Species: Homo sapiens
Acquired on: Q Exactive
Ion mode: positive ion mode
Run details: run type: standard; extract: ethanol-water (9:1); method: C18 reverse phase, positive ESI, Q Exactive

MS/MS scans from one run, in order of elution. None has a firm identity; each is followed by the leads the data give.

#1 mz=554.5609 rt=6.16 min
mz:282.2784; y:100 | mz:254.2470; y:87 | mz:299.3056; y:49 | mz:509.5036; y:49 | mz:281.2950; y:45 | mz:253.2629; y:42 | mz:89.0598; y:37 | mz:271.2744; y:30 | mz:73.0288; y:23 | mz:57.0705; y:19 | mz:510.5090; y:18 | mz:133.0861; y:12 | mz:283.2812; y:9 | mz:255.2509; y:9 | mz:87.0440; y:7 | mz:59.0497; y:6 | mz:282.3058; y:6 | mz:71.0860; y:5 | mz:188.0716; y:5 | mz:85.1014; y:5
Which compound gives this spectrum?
Losses from the precursor: C2H7N to 509.5036. Small ions: 89.0598 C4H9O2+, 87.0440 C4H7O2+, 73.0288 C3H5O2+, 59.0497 C3H7O+, 57.0705 C4H9+.

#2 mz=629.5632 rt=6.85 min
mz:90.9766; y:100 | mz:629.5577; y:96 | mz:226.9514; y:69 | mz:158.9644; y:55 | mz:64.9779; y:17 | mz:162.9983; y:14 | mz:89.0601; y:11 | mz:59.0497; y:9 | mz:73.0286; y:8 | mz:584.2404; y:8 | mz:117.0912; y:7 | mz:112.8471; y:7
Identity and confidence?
Reads as inorganic or metal-containing ion.

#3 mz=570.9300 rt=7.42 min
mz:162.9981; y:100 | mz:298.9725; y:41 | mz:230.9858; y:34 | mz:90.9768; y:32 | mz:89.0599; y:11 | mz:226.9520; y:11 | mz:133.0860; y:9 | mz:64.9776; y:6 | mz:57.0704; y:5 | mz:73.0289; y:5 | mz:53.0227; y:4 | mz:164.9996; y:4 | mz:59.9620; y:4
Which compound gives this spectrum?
Small ions: 89.0599 C4H9O2+, 73.0289 C3H5O2+, 57.0704 C4H9+.
